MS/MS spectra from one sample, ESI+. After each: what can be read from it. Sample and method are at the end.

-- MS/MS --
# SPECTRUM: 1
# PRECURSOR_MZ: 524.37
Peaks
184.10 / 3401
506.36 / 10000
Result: Best ion formula, uncertain: C26H55NO7P+. This scan alone may not settle the call. Retention 2322 s. CE 35.

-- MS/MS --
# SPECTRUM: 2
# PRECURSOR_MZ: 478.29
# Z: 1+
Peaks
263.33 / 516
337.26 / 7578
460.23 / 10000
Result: Best ion formula, uncertain: C23H45NO7P+. This scan alone may not settle the call. Retention 2272 s. CE 35.

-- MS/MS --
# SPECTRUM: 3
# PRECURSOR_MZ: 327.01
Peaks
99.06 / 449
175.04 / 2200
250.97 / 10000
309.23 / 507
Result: Reads as inorganic or metal-containing ion. This scan alone may not settle the call. Confidence 0.78. Retention 2187 s. CE 35.

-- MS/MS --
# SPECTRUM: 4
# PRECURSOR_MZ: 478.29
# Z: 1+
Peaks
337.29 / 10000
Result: Best ion formula, uncertain: C23H45NO7P+. This scan alone may not settle the call. Confidence 0.70. Retention 2235 s. CE 35.

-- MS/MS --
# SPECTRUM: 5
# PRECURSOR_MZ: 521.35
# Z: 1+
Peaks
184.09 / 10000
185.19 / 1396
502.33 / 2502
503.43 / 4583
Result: Tentatively the lipid LPC 18:2 (C26H50NO7P, [M+H]+). The selected precursor is its M+1 isotope peak. Confidence 0.59. Retention 2325 s. CE 35.

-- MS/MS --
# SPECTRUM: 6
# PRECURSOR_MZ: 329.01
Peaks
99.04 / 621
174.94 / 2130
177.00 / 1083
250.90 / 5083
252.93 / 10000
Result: Reads as inorganic or metal-containing ion. Confidence 0.80. Retention 2187 s. CE 35.

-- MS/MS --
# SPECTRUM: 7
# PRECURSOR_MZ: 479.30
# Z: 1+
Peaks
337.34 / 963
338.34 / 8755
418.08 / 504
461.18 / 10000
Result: Best ion formula, uncertain: C23H45NO7P+. The selected precursor is its M+1 isotope peak. Retention 2272 s. CE 35.

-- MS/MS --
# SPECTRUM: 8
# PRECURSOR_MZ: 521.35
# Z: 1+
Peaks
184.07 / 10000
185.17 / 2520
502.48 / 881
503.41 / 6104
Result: Best ion formula, uncertain: C26H51NO7P+. The selected precursor is its M+1 isotope peak. Confidence 0.58. Retention 2330 s. CE 35.

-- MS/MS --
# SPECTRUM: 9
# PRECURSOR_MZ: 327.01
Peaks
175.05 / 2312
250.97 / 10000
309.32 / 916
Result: Reads as inorganic or metal-containing ion. This scan alone may not settle the call. Confidence 0.78. Retention 2192 s. CE 35.

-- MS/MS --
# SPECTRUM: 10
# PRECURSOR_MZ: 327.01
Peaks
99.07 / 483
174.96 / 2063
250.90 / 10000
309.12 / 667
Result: Reads as inorganic or metal-containing ion. Confidence 0.65. Retention 2189 s. CE 35.

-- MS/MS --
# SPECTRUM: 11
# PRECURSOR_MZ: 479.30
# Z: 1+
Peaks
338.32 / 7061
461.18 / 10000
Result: Best ion formula, uncertain: C23H45NO7P+. The selected precursor is its M+1 isotope peak. Retention 2268 s. CE 35.

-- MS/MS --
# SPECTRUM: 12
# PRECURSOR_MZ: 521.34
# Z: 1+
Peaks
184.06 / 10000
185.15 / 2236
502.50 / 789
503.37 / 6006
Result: Best ion formula, uncertain: C26H51NO7P+. The selected precursor is its M+1 isotope peak. Retention 2323 s. CE 35.

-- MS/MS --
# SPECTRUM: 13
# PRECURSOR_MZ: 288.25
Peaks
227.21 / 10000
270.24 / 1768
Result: Best ion formula, uncertain: C16H34NO3+. This scan alone may not settle the call. Retention 2263 s. CE 35.

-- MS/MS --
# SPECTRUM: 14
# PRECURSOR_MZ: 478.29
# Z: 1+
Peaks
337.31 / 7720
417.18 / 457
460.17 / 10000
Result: Best ion formula, uncertain: C23H45NO7P+. This scan alone may not settle the call. Retention 2273 s. CE 35.

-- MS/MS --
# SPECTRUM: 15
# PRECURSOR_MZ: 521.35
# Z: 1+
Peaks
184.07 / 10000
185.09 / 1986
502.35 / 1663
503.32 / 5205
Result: Tentatively the lipid LPC 18:2 (C26H50NO7P, [M+H]+). The selected precursor is its M+1 isotope peak. Confidence 0.60. Retention 2331 s. CE 35.

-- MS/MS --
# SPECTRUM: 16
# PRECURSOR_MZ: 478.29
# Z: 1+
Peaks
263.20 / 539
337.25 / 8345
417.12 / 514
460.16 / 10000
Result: Best ion formula, uncertain: C23H45NO7P+. This scan alone may not settle the call. Retention 2275 s. CE 35.

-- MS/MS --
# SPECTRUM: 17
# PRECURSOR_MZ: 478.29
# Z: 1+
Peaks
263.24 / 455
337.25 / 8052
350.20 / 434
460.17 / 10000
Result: Best ion formula, uncertain: C23H45NO7P+. This scan alone may not settle the call. Retention 2263 s. CE 35.

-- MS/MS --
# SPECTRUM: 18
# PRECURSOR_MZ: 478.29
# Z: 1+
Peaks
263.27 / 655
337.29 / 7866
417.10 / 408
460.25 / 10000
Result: Best ion formula, uncertain: C23H45NO7P+. This scan alone may not settle the call. Retention 2268 s. CE 35.

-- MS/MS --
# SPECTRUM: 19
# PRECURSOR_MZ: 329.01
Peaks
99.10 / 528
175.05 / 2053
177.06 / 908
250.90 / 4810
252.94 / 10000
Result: Reads as inorganic or metal-containing ion. This scan alone may not settle the call. Confidence 0.78. Retention 2185 s. CE 35.

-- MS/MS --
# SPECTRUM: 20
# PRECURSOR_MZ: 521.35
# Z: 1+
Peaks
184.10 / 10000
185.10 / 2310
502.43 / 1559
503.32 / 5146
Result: Best ion formula, uncertain: C26H51NO7P+. The selected precursor is its M+1 isotope peak. Confidence 0.62. Retention 2327 s. CE 35.

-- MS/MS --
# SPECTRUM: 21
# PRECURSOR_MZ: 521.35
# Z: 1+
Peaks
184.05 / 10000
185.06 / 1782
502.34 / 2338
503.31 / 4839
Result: Best ion formula, uncertain: C26H51NO7P+. The selected precursor is its M+1 isotope peak. Retention 2322 s. CE 35.

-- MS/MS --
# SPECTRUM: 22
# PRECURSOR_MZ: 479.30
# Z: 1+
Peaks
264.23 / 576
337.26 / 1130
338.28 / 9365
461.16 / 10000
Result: Best ion formula, uncertain: C23H45NO7P+. The selected precursor is its M+1 isotope peak. Confidence 0.68. Retention 2274 s. CE 35.

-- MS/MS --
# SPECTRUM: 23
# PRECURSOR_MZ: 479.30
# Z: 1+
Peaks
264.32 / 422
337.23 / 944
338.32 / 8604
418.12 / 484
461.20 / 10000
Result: Best ion formula, uncertain: C23H45NO7P+. The selected precursor is its M+1 isotope peak. Retention 2265 s. CE 35.

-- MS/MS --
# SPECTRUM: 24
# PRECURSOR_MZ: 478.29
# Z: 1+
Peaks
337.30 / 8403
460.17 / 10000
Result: Best ion formula, uncertain: C23H45NO7P+. This scan alone may not settle the call. Retention 2264 s. CE 35.

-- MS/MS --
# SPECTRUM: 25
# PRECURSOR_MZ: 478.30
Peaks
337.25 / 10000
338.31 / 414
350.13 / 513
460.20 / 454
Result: Best ion formula, uncertain: C23H45NO7P+. This scan alone may not settle the call. Confidence 0.70. Retention 2237 s. CE 35.

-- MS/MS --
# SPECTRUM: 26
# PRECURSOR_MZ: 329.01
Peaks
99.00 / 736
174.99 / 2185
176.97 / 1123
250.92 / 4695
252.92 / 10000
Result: Reads as inorganic or metal-containing ion. This scan alone may not settle the call. Confidence 0.78. Retention 2189 s. CE 35.

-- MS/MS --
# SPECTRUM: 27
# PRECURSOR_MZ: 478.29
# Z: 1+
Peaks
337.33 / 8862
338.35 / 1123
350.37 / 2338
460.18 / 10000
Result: Best ion formula, uncertain: C23H45NO7P+. This scan alone may not settle the call. Retention 2278 s. CE 35.

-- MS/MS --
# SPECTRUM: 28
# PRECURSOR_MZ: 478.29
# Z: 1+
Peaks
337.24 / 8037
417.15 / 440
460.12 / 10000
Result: Best ion formula, uncertain: C23H45NO7P+. This scan alone may not settle the call. Retention 2266 s. CE 35.

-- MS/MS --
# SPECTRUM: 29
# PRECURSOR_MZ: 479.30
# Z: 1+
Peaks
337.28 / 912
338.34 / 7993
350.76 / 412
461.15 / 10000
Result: Best ion formula, uncertain: C23H45NO7P+. The selected precursor is its M+1 isotope peak. Retention 2267 s. CE 35.

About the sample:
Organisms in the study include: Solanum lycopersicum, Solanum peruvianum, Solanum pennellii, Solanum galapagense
Mass spectrometer: LTQ-FT (Thermo Fisher Scientific)
Sample: tissue: fruit; cultivar: LA0716; organism: Solanum pennellii
Study: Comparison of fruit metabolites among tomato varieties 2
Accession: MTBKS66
